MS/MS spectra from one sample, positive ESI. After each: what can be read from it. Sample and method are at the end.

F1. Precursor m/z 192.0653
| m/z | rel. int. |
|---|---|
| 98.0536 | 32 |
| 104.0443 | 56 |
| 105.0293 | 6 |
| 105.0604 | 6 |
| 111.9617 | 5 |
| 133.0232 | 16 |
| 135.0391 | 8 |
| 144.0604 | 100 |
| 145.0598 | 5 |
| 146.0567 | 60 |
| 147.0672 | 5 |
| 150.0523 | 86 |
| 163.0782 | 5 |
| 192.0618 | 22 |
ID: Ion formula probably C10H10NO3+. A better scan would help confirm this. Some main peaks are unassigned, so the spectrum may be mixed. RT = 0.9 min

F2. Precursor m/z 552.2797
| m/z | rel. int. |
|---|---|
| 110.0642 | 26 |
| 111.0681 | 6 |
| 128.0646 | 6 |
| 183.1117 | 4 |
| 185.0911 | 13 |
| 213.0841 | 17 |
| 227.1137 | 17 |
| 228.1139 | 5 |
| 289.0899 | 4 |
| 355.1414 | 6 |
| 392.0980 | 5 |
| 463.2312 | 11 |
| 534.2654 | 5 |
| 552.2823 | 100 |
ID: Losses from the precursor: H2O to 534.2654. Formula: undetermined. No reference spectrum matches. RT = 1.6 min

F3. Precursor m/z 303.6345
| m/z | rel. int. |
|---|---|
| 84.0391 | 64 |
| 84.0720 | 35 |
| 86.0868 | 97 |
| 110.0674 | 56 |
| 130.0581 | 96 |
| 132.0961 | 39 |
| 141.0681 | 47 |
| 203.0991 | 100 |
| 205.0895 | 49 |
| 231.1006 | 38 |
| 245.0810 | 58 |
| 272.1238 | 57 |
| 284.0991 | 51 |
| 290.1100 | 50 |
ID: Formula: undetermined. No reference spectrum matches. RT = 1.9 min

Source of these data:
Study organism: Homo sapiens
Mass spectrometer: maXis
Method: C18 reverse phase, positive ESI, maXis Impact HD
Setting: aerobic
Strain: Escherichia coli MS 145-7
Medium: tryptic soy broth
Material: culture supernatant
Extract: SPE, 100% methanol elution
Study: HMP cultures full set
